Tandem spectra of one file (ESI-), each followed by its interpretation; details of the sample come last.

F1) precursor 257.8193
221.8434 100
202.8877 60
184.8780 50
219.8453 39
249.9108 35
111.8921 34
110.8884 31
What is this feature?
Likely inorganic or metal-containing ion. tR 27.4 min. Energy setting: 53.

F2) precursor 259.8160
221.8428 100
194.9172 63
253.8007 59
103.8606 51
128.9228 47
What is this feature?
Likely inorganic or metal-containing ion. tR 27.4 min. Energy setting: 53.

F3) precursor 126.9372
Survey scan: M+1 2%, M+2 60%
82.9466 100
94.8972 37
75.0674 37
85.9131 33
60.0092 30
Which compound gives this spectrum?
Likely inorganic or metal-containing ion. tR 27.4 min. Energy setting: 53.

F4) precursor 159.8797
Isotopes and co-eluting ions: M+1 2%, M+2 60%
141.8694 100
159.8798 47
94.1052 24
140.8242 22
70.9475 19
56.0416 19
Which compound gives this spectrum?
Likely inorganic or metal-containing ion. tR 27.4 min. Energy setting: 53.

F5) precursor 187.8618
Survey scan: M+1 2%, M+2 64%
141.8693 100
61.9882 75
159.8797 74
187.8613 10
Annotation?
Likely inorganic or metal-containing ion. tR 27.5 min. Energy setting: 53.

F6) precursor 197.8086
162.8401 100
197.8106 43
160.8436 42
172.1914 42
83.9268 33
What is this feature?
Likely inorganic or metal-containing ion. tR 27.6 min. Energy setting: 53.

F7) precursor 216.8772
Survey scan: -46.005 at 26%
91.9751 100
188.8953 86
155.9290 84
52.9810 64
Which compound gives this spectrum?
Likely inorganic or metal-containing ion. tR 27.6 min. Energy setting: 53.

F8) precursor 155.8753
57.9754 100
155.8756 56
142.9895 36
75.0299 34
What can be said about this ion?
Likely inorganic or metal-containing ion. This scan alone may not settle the call. tR 27.7 min. Energy setting: 53.

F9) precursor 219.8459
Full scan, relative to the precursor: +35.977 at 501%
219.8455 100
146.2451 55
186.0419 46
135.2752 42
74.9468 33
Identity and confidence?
Likely inorganic or metal-containing ion. This scan alone may not settle the call. tR 27.7 min. Energy setting: 53.

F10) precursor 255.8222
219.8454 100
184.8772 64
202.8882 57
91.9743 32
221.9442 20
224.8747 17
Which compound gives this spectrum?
Likely inorganic or metal-containing ion. tR 27.8 min. Energy setting: 53.

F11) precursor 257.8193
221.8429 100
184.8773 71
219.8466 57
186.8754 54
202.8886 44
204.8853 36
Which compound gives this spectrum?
Likely inorganic or metal-containing ion. tR 27.8 min. Energy setting: 53.

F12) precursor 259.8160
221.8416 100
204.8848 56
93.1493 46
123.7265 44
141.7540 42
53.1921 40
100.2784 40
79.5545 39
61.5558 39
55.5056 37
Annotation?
Likely inorganic or metal-containing ion. This scan alone may not settle the call. tR 27.8 min. Energy setting: 53.

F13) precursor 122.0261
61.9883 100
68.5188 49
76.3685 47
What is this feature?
Likely inorganic or metal-containing ion. This scan alone may not settle the call. The spectrum may be mixed. tR 27.8 min. Energy setting: 53.

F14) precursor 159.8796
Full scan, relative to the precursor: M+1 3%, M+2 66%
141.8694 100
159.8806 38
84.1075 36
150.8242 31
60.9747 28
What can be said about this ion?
Likely inorganic or metal-containing ion. tR 27.8 min. Energy setting: 53.

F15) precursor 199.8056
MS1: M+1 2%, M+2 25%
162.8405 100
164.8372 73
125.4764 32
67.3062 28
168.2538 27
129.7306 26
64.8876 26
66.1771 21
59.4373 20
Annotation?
Likely inorganic or metal-containing ion. tR 27.8 min. Energy setting: 53.

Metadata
Species: Rattus norvegicus
Acquired on: Thermo Q Exactive Orbitrap
Run details: time: 3 weeks treatment; health: chronic social isolation (depression model); dose: 15 mg/kg/day; treatment: fluoxetine; material: serum; chromatography: HILIC; SeQuant ZIC-HILIC (150 x 2.1mm,5um)
Title: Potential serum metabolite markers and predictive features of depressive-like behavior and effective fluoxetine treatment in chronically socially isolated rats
